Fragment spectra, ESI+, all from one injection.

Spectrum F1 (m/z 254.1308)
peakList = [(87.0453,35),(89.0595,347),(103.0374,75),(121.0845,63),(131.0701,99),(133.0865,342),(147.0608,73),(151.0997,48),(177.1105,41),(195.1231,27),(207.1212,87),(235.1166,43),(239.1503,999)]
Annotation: No confident match or formula. Eluted at 2.2 min.

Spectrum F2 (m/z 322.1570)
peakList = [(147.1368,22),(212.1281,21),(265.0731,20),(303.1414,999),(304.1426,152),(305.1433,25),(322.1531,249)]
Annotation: Ion formula probably C19H20N3O2+. This scan alone may not settle the call. Eluted at 2.2 min.

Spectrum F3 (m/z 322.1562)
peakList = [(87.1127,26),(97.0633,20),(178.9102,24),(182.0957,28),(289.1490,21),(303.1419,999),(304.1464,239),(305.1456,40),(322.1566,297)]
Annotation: Ion formula probably C19H20N3O2+. This scan alone may not settle the call. Eluted at 2.2 min.

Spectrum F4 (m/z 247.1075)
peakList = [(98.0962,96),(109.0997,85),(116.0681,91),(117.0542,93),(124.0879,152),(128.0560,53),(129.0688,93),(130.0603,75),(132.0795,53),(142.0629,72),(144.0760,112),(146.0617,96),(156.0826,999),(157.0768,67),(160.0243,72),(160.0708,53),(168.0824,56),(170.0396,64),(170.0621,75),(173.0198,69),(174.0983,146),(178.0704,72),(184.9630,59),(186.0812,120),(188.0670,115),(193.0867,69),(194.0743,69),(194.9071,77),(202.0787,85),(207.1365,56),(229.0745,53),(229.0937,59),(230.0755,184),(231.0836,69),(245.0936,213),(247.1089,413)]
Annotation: Ion C13H15N2O3+, likely [M+H]+ of C13H14N2O3; structure open. Much of the strong signal is not assigned to this ion. Eluted at 2.2 min.

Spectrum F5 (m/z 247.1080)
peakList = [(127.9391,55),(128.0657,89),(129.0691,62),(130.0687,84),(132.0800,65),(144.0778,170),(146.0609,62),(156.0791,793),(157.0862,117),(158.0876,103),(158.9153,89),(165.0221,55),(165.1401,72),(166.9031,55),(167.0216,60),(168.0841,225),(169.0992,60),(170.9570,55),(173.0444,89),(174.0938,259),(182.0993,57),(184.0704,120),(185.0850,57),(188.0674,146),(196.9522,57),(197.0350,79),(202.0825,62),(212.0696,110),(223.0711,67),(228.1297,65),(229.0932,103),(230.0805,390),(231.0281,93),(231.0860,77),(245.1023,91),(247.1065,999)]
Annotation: Ion C13H15N2O3+, likely [M+H]+ of C13H14N2O3; structure open. Eluted at 2.3 min.

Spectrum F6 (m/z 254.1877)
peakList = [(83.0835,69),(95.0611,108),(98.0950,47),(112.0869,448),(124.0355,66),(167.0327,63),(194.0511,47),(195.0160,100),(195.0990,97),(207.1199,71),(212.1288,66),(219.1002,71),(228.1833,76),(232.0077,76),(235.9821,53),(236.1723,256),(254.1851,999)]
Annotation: Ion formula probably C13H24N3O2+. This scan alone may not settle the call. Eluted at 2.3 min.

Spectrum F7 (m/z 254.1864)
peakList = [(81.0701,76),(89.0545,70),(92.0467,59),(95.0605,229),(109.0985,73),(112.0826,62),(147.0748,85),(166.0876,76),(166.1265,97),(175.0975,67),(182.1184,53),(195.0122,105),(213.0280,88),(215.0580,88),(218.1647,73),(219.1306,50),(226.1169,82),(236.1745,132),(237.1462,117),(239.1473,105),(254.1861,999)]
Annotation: Ion formula probably C13H24N3O2+. This scan alone may not settle the call. Eluted at 2.3 min.

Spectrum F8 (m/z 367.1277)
peakList = [(81.0338,22),(87.0444,30),(99.0818,30),(115.0556,28),(119.0661,24),(120.0813,27),(131.0739,22),(145.0192,61),(146.0625,26),(175.0966,26),(179.0383,25),(181.0827,32),(188.9654,33),(201.0581,28),(206.0837,108,"C14H10N2+•"),(207.0553,93,"C13H7N2O+"),(219.0553,26),(225.0651,67,"C13H9N2O2+"),(232.0652,32),(233.0712,119,"C15H9N2O+"),(234.0697,24),(247.1533,30),(249.0861,23),(251.0793,178,"C12H13NO5+•"),(252.0840,42),(253.0836,34),(259.0868,34),(277.0970,200,"C17H13N2O2+ (loss of C3H6O3)"),(287.0320,24),(295.1097,47),(305.9950,25),(317.0678,22),(319.1253,31),(321.1219,999,"C19H17N2O3+ (loss of CH2O2)"),(322.1253,102),(347.1827,28)]
Annotation: Ion formula probably C20H19N2O5+. This scan alone may not settle the call. Eluted at 2.3 min.

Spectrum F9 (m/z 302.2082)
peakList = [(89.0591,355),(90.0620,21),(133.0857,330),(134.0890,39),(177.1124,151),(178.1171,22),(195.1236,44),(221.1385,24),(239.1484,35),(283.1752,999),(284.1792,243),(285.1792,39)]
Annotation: Probably not a sample metabolite as such: magnesium adduct ion, MgC16H31O2Na+. Eluted at 2.3 min.

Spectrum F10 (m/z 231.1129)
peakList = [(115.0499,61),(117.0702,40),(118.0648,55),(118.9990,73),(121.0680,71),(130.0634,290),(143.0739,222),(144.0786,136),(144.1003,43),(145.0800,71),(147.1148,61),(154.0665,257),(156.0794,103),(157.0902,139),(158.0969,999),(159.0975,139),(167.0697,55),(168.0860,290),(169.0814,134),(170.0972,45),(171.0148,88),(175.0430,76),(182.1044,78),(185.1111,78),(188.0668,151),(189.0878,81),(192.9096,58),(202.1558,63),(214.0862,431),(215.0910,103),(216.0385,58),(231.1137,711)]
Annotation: Composition C13H15N2O2+; not identified further. This scan alone may not settle the call. Eluted at 2.4 min.

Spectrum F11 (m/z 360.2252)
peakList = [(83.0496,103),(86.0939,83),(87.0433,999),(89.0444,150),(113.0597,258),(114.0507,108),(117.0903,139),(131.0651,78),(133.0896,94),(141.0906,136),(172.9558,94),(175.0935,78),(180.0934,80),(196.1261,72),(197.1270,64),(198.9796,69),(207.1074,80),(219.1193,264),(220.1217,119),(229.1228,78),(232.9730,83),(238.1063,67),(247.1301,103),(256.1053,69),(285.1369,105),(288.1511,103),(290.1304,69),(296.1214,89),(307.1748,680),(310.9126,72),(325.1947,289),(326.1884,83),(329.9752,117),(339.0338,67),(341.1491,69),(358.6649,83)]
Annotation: Fragments with one fitting formula: 113.0597 C6H9O2+, 87.0433 C4H7O2+, 83.0496 C5H7O+. Eluted at 2.4 min.

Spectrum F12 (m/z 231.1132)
peakList = [(118.0637,25),(130.0666,120),(131.0693,34),(131.0941,22),(142.0632,23),(143.0736,88),(144.0803,50,"C10H10N+ (loss of C3H5NO2)"),(146.0634,33),(146.0996,24),(154.0661,31),(155.0721,47),(156.0825,38),(157.0866,38),(158.0965,999,"C11H12N+ (loss of C2H3NO2)"),(159.1011,95),(168.0798,189,"C12H10N+ (loss of CH5NO2)"),(169.0863,41),(170.0952,31),(185.1108,38),(187.1248,29),(188.0717,155),(214.0863,329,"C13H12NO2+ (loss of NH3)"),(215.0889,37),(231.1127,698,"C13H15N2O2+ precursor")]
Annotation: Likely Tetrahydroharman-3-carboxylic acid, CC1NC(C(=O)O)Cc2c1[nH]c1ccccc21 (C13H14N2O2, [M+H]+). Likely class: Harmala alkaloids. Eluted at 2.4 min.
Candidates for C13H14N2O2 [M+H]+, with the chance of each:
Tetrahydroharman-3-carboxylic acid, CC1NC(C(=O)O)Cc2c1[nH]c1ccccc21, p=73%
none of these, p=27%

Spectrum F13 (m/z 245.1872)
peakList = [(86.0953,999,"C5H12N+"),(113.0605,40,"C6H9O2+"),(132.1015,126,"C6H14NO2+"),(156.0464,46),(158.9625,46),(163.1144,38),(167.0157,65),(169.0763,59),(175.0299,63),(175.0505,36),(198.0665,52),(200.1916,73),(202.1500,71),(209.1169,38),(210.0854,36),(221.0638,36),(227.1389,84),(229.1445,40),(239.0702,36),(245.1870,268,"C12H25N2O3+ precursor")]
Annotation: Ion C12H25N2O3+, likely [M+H]+ of C12H24N2O3; structure open. Likely class: Carboxylic acids and derivatives. This scan alone may not settle the call. Eluted at 2.4 min.
Candidates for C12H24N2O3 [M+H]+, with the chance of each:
Leucylleucine, CC(C)CC(N)C(=O)NC(CC(C)C)C(=O)O, p=24%
H-Leu-Ile-OH, CCC(C)C(NC(=O)C(N)CC(C)C)C(=O)O, p=7%
H-Ile-Leu-OH, CCC(C)C(N)C(=O)NC(CC(C)C)C(=O)O, p=5%
none of these, p=64%

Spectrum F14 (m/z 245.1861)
peakList = [(86.0962,999,"C5H12N+"),(99.9865,53),(117.0690,88,"C9H9+"),(132.1013,56,"C6H14NO2+"),(144.0308,91),(159.0109,85),(168.1386,62,"C10H18NO+ (loss of C2H7NO2)"),(175.1181,56),(183.0897,56),(194.0701,73),(199.1786,135),(202.9947,47),(203.0496,85),(210.1933,85),(211.1290,53),(219.0807,65),(227.1347,71),(228.0856,73),(228.1345,88),(229.0864,56),(229.1093,97),(229.1392,73),(232.0714,76),(239.0718,79),(243.1277,91),(245.1879,367,"C12H25N2O3+ precursor")]
Annotation: Ion C12H25N2O3+, likely [M+H]+ of C12H24N2O3; structure open. Likely class: Carboxylic acids and derivatives. Eluted at 2.4 min.
Candidates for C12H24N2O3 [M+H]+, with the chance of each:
H-Leu-Ile-OH, CCC(C)C(NC(=O)C(N)CC(C)C)C(=O)O, p=7%
Leucylleucine, CC(C)CC(N)C(=O)NC(CC(C)C)C(=O)O, p=5%
none of these, p=88%

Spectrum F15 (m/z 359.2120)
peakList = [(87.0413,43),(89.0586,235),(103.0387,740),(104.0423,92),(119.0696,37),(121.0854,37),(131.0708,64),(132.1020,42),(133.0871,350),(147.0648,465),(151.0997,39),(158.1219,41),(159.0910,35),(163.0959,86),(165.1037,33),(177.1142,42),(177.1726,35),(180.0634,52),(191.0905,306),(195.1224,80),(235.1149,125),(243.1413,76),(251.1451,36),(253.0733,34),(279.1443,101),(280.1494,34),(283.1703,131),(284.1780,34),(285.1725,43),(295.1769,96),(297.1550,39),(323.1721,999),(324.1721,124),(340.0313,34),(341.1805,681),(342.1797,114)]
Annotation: Probably not a sample metabolite as such: magnesium adduct ion, MgC17H35O4S+. This scan alone may not settle the call. Eluted at 2.5 min.

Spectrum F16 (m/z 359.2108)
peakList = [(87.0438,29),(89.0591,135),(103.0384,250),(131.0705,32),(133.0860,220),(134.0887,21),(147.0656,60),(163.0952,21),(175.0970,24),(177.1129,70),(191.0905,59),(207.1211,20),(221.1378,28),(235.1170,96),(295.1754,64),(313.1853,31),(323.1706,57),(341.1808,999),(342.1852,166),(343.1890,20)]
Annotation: Probably not a sample metabolite as such: magnesium adduct ion, MgC17H35O4S+. Eluted at 2.6 min.

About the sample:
Source: Homo sapiens
MS platform: maXis
Study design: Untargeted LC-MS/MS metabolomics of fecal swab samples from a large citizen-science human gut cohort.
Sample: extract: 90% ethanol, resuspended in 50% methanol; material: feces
Study: AmericanGut3K dataset
Repository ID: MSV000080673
